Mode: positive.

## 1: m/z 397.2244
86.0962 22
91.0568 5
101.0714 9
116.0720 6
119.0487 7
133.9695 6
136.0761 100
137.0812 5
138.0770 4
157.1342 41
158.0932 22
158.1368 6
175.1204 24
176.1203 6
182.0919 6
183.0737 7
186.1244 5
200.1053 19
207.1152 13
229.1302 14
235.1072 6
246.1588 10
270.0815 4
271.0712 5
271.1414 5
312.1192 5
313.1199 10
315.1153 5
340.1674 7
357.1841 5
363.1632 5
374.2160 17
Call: Best ion formula, uncertain: C22H29N4O3+. RT = 3.0 min.
Annotated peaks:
  m/z 86.0962 C5H12N+
  m/z 101.0714 C4H9N2O+
  m/z 119.0487 C8H7O+
  m/z 136.0761 C8H10NO+
  m/z 157.1342 C8H17N2O+
  m/z 158.0932 C6H12N3O2+
  m/z 182.0919 C8H12N3O2+
  m/z 186.1244 C8H16N3O2+
  m/z 200.1053 C11H12N4+•
  m/z 229.1302 C9H17N4O3+
  m/z 235.1072 C12H15N2O3+
  m/z 246.1588 C14H20N3O+

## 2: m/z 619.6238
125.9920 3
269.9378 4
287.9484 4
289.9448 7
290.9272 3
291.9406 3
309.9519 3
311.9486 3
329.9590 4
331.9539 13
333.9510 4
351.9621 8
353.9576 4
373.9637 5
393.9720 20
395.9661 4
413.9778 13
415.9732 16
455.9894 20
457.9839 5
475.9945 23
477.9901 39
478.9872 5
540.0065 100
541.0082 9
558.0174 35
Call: Likely inorganic or metal-containing ion. RT = 3.4 min

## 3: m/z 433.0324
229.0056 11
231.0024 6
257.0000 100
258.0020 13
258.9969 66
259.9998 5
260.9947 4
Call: C15H15Cl2N4O7+; most likely C15H14Cl2N4O7 as [M+H]+. No structure assigned. RT = 3.4 min.
Ranked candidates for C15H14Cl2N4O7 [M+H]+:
  Nc1nc(=O)c(-c2cccc(Cl)c2Cl)nn1C1OC(C(=O)O)C(O)C(O)C1O 0.11
  Nc1nnc(-c2cccc(Cl)c2Cl)c(=O)n1C1OC(C(=O)O)C(O)C(O)C1O (in silico) 0.04
  something else 0.85
Annotated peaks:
  m/z 229.0056 C13H6ClO2+
  m/z 231.0024 C4H8ClN2O7+

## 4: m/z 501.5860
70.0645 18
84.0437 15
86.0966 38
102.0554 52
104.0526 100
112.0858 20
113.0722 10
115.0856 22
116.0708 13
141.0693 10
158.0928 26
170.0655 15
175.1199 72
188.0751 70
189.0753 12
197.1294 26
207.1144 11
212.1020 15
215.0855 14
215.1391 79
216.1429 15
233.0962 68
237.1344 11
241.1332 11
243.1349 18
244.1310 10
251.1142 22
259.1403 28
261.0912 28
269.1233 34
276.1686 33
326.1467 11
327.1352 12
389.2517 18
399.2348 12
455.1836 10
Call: Fragments with one fitting formula: 141.0693 C11H9+, 116.0708 C5H10NO2+, 102.0554 C4H8NO2+, 86.0966 C5H12N+, 84.0437 C4H6NO+, 70.0645 C4H8N+. Possible markers: 86.0966 (leucine or isoleucine immonium), 70.0645 (proline immonium). RT = 3.5 min

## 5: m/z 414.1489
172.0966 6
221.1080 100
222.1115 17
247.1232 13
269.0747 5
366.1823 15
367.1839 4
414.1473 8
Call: C21H24N3O4S+; most likely C21H23N3O4S as [M+H]+. No structure assigned. RT = 4.1 min

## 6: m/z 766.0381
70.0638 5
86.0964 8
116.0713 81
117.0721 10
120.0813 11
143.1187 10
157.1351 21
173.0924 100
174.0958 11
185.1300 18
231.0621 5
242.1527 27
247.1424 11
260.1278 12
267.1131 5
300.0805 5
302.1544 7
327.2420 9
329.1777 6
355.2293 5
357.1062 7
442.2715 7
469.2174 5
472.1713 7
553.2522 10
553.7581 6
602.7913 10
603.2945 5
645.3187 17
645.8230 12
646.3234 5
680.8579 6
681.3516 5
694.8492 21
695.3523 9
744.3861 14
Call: Fragments with one fitting formula: 120.0813 C8H10N+, 116.0713 C5H10NO2+, 86.0964 C5H12N+. RT = 4.2 min

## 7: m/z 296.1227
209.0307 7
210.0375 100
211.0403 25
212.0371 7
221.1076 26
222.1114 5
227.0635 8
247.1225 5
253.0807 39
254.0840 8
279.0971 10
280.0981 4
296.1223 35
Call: Best ion formula, uncertain: C17H18N3S+. The call may need more than this one scan. RT = 4.3 min.
Ranked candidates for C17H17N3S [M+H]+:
  c1ccc2c(c1)N=C(N1CCNCC1)c1ccccc1S2 0.49
  something else 0.51
Annotated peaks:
  m/z 210.0375 C13H8NS+
  m/z 221.1076 C15H13N2+
  m/z 227.0635 C13H11N2S+
  m/z 247.1225 C17H15N2+
  m/z 296.1223 precursor

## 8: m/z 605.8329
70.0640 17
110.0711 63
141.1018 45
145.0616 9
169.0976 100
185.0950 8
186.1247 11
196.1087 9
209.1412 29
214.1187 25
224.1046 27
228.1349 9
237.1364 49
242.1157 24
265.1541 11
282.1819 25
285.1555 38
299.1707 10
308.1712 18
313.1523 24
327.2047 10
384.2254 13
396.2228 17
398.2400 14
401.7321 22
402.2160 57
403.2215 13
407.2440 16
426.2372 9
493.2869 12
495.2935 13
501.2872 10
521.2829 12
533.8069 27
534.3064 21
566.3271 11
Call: Fragments with one fitting formula: 110.0711 C5H8N3+. Possible markers: 110.0711 (histidine immonium). RT = 4.3 min

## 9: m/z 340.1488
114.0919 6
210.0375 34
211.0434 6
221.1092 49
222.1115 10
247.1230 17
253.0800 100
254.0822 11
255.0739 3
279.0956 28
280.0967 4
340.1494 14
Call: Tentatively Quetiapine Hydroxy Impurity, OCCN1CCN(C2=Nc3ccccc3Sc3ccccc32)CC1 (C19H21N3OS, [M+H]+). Class: Benzothiazepines. RT = 4.4 min.
Ranked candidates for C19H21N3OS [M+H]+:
  Quetiapine Hydroxy Impurity, OCCN1CCN(C2=Nc3ccccc3Sc3ccccc32)CC1 0.69
  [CH2-][S+]1C2=C(C=C=C2)C(N2CCN(CCO)CC2)=Nc2ccccc21 (in silico) 0.03
  something else 0.28
Annotated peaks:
  m/z 114.0919 C6H12NO+
  m/z 210.0375 C13H8NS+
  m/z 247.1230 C17H15N2+
  m/z 253.0800 C15H13N2S+
  m/z 279.0956 C17H15N2S+
  m/z 340.1494 precursor

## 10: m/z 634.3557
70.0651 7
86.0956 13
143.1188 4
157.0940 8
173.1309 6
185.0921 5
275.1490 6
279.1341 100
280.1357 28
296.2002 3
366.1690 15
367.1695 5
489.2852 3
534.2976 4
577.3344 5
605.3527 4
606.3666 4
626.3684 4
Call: Fragments with one fitting formula: 86.0956 C5H12N+, 70.0651 C4H8N+. RT = 4.6 min

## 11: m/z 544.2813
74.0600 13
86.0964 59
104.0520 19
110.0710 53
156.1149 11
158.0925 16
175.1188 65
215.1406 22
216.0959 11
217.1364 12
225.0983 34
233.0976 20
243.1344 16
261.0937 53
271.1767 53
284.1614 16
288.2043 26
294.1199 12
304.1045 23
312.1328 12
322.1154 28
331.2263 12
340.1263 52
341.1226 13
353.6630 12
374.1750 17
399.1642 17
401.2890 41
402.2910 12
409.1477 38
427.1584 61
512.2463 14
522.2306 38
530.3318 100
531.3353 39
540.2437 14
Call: Fragments with one fitting formula: 110.0710 C5H8N3+, 86.0964 C5H12N+, 74.0600 C3H8NO+. Possible markers: 110.0710 (histidine immonium), 86.0964 (leucine or isoleucine immonium). RT = 4.6 min

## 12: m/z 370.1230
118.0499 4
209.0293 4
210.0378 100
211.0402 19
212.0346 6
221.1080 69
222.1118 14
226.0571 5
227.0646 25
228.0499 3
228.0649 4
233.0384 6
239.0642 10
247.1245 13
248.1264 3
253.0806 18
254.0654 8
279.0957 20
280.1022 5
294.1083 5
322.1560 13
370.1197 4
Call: C19H20N3O3S+; most likely C19H19N3O3S as [M+H]+. No structure assigned. Class: Benzothiazepines. RT = 4.9 min.
Ranked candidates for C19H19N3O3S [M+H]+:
  O=C(O)C[N+]1([O-])CCN(C2=Nc3ccccc3Sc3ccccc32)CC1 (in silico) 0.19
  something else 0.81
Annotated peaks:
  m/z 210.0378 C13H8NS+
  m/z 221.1080 C15H13N2+
  m/z 227.0646 C13H11N2S+
  m/z 233.0384 C11H9N2O2S+
  m/z 239.0642 C14H11N2S+
  m/z 279.0957 C17H15N2S+
  m/z 322.1560 C19H20N3O2+
  m/z 370.1197 precursor

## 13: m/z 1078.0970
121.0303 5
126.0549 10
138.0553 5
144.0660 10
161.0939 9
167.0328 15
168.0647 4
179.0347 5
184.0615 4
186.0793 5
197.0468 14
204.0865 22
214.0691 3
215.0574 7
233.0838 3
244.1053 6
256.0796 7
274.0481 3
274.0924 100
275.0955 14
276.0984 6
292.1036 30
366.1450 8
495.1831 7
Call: Fragments with one fitting formula: 144.0660 C6H10NO3+, 138.0553 C7H8NO2+, 126.0549 C6H8NO2+. RT = 5.3 min

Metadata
Organism: Homo sapiens
MS platform: maXis
Study design: Human plasma from a cohort with HIV, AIDS and depression, plus healthy participants, was profiled to test a low-biomass untargeted metabolomics protocol. Groups are defined by health status, and extraction blanks are included.
Clinical group: AIDS
Material: blood plasma
Extract: ethanol-water (9:1)
Method: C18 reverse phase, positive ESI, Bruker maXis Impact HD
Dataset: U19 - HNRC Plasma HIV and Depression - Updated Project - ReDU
Keywords: HNRC, Plasma, HIV, Depression
Accession: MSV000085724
